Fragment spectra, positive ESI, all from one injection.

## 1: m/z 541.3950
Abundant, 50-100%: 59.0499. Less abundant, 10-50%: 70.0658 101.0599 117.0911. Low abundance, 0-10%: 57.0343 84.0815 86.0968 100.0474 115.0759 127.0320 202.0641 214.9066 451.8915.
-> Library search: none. Formula candidates: C28H53N4O6+ 0.09. Fragments with one fitting formula: 117.0911 C6H13O2+, 101.0599 C5H9O2+, 70.0658 C4H8N+, 59.0499 C3H7O+. Retention 128 s.

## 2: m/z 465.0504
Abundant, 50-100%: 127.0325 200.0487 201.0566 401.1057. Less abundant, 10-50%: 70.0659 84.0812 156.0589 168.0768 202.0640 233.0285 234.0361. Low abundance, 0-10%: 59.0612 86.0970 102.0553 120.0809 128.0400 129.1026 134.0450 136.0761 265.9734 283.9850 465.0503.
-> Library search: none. Formula: undetermined. Fragments with one fitting formula: 168.0768 C7H10N3O2+, 129.1026 C6H13N2O+, 86.0970 C5H12N+, 84.0812 C5H10N+, 70.0659 C4H8N+. Retention 132 s.

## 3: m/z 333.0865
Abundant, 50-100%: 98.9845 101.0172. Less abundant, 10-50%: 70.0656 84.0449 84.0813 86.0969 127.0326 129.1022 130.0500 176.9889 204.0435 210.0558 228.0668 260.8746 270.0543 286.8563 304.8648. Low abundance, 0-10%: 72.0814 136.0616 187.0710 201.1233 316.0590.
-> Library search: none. Formula: undetermined. Mass differences fit C5H7NO3 to 204.0435. Fragments with one fitting formula: 130.0500 C5H8NO3+, 86.0969 C5H12N+, 84.0813 C5H10N+, 84.0449 C4H6NO+, 72.0814 C4H10N+, 70.0656 C4H8N+. Retention 127 s.

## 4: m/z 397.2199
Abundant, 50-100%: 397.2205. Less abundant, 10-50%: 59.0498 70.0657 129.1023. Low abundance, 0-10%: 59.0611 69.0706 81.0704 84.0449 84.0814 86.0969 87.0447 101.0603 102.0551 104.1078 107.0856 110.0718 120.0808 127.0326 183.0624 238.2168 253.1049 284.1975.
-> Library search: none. Formula: undetermined. Fragments with one fitting formula: 129.1023 C6H13N2O+, 120.0808 C8H10N+, 110.0718 C5H8N3+, 107.0856 C8H11+, 104.1078 C5H14NO+, 102.0551 C4H8NO2+, 101.0603 C5H9O2+, 87.0447 C4H7O2+, 86.0969 C5H12N+, 84.0814 C5H10N+, 84.0449 C4H6NO+, 81.0704 C6H9+, 70.0657 C4H8N+, 69.0706 C5H9+, 59.0611 C2H7N2+, 59.0498 C3H7O+. Retention 129 s.

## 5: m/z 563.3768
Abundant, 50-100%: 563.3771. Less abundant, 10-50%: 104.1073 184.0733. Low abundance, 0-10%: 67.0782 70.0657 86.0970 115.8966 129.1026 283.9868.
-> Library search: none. Formula: undetermined. Fragments with one fitting formula: 129.1026 C6H13N2O+, 104.1073 C5H14NO+, 86.0970 C5H12N+, 70.0657 C4H8N+. Retention 131 s.

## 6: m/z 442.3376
Abundant, 50-100%: 59.0499 [C3H7O+]. Less abundant, 10-50%: 70.0658 117.0912 [C6H13O2+] 197.0855. Low abundance, 0-10%: 57.0343 [C3H5O+] 72.0814 84.0813 86.0969 98.9845 101.0603 109.1012 110.0714 115.0757 120.0815 127.0328 129.1026 139.0155 156.0591 175.1336 [C9H19O3+] 200.0486 202.0651 362.0448.
-> Likely PPG (7), CC(O)COC(C)COC(C)COC(C)COC(C)COC(C)COC(C)CO (C21H44O8, [M+NH4]+). Estimated probability 0.86. Retention 128 s.
Chance of each structure for C21H44O8 [M+NH4]+: PPG (7), CC(O)COC(C)COC(C)COC(C)COC(C)COC(C)COC(C)CO, p=0.86; other, p=0.14

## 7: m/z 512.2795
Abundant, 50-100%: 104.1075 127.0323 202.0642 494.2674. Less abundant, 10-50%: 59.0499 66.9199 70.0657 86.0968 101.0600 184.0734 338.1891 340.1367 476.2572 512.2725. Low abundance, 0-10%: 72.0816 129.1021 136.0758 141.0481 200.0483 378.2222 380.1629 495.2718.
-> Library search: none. Formula: undetermined. Fragments with one fitting formula: 136.0758 C8H10NO+, 104.1075 C5H14NO+, 101.0600 C5H9O2+, 86.0968 C5H12N+, 72.0816 C4H10N+, 70.0657 C4H8N+, 59.0499 C3H7O+. Retention 127 s.

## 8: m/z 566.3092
Abundant, 50-100%: 104.1072 [C5H14NO+] 184.0731 [C5H15NO4P+]. Less abundant, 10-50%: 86.0969 [C5H12N+]. Low abundance, 0-10%: 70.0658 [C4H8N+] 84.0814 181.0262 185.0770 190.1761 240.0985 294.9303 558.8834 566.3073 [C26H49NO10P+ (precursor)].
-> Tentative composition C26H49NO10P+. Estimated probability 0.63. Retention 128 s.

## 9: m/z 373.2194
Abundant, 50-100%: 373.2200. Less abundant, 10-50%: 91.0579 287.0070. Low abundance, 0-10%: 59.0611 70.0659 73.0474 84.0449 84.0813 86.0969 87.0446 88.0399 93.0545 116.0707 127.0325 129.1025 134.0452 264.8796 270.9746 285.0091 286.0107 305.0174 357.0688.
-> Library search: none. Formula: undetermined. Fragments with one fitting formula: 129.1025 C6H13N2O+, 116.0707 C5H10NO2+, 93.0545 C3H9O3+, 88.0399 C3H6NO2+, 87.0446 C4H7O2+, 86.0969 C5H12N+, 84.0813 C5H10N+, 84.0449 C4H6NO+, 70.0659 C4H8N+, 59.0611 C2H7N2+. Retention 127 s.

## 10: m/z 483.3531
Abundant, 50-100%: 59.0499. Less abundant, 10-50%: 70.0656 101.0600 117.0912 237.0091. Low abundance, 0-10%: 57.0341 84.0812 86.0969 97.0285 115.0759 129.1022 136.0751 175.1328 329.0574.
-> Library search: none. Formula: undetermined. Fragments with one fitting formula: 117.0912 C6H13O2+, 101.0600 C5H9O2+, 97.0285 C5H5O2+, 86.0969 C5H12N+, 84.0812 C5H10N+, 70.0656 C4H8N+, 59.0499 C3H7O+, 57.0341 C3H5O+. Retention 129 s.

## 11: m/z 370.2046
Abundant, 50-100%: 87.0446 [C4H7O2+] 91.0580 [C4H11S+] 115.0392 [C5H7O3+] 285.0094. Less abundant, 10-50%: 67.0550 [C5H7+] 69.0706 [C5H9+] 71.0499 [C4H7O+] 73.0475 79.0548 [C6H7+] 81.0704 [C6H9+] 83.0859 [C6H11+] 93.0703 [C7H9+] 95.0858 [C7H11+] 99.0445 [C5H7O2+] 107.0857 [C8H11+] 113.0600 [C6H9O2+] 121.1015 [C9H13+] 151.0755 [C9H11O2+] 163.1480 [C12H19+] 215.1792 [C16H23+] 275.2003 309.1883 [C18H29O2S+].
-> Tentative composition C19H32NO4S+. This spectrum alone may not be enough to confirm it. Estimated probability 0.54. Retention 127 s.

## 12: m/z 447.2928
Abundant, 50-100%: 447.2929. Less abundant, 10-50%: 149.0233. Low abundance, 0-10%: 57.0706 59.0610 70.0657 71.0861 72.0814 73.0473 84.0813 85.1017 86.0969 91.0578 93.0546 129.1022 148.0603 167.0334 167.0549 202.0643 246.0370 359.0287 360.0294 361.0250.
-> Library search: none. Formula: undetermined. Fragments with one fitting formula: 86.0969 C5H12N+, 85.1017 C6H13+, 84.0813 C5H10N+, 72.0814 C4H10N+, 71.0861 C5H11+, 70.0657 C4H8N+, 59.0610 C2H7N2+, 57.0706 C4H9+. Retention 130 s.

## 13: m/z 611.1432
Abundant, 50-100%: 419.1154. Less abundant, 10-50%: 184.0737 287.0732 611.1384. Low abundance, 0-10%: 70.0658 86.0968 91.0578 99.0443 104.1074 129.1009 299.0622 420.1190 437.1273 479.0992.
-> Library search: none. Formula: undetermined. Fragments with one fitting formula: 104.1074 C5H14NO+, 70.0658 C4H8N+. Retention 130 s.

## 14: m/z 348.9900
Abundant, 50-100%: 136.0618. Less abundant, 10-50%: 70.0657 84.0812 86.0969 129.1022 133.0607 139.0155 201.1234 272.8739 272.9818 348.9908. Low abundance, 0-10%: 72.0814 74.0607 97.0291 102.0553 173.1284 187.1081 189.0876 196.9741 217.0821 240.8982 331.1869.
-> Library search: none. Formula: undetermined. Fragments with one fitting formula: 136.0618 C5H6N5+, 102.0553 C4H8NO2+, 97.0291 C5H5O2+, 86.0969 C5H12N+, 84.0812 C5H10N+, 74.0607 C3H8NO+, 72.0814 C4H10N+, 70.0657 C4H8N+. Retention 128 s.

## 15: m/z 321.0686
Abundant, 50-100%: 127.0325 [C5H7N2S+]. Less abundant, 10-50%: 66.8834 70.0657 [C4H8N+] 84.0812 [C5H10N+] 128.0707 [C6H10NO2+] 168.0767 [C7H10N3O2+] 191.1030 [C7H15N2O4+] 200.0487 [C7H10N3O2S+] 202.0643 [C7H12N3O2S+] 234.0362 [C7H12N3O2S2+] 262.8736 292.8371 321.0689 [C10H17N4O4S2+ (precursor)]. Low abundance, 0-10%: 59.0610 [C2H7N2+] 72.0814 [C4H10N+] 84.0448 [C4H6NO+] 129.1023 [C6H13N2O+] 130.0500 [C5H8NO3+] 173.0925 [C7H13N2O3+] 176.0377 [C6H10NO3S+] 298.8723 306.8636.
-> C10H17N4O4S2+; most likely C10H16N4O4S2 as [M+H]+. No structure assigned. Estimated probability 0.82. Retention 128 s.
Chance of each structure for C10H16N4O4S2 [M+H]+: Cn1cnc(SSCC(N)C(=O)O)c1CC(N)C(=O)O (in silico), p=0.21; other, p=0.79

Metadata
Source: Bathymodiolus azoricus
Acquired on: Q Exactive
Preparation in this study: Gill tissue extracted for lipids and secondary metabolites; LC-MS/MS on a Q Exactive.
Material: gill tissue
Project: Bathymodiolus comp
MassIVE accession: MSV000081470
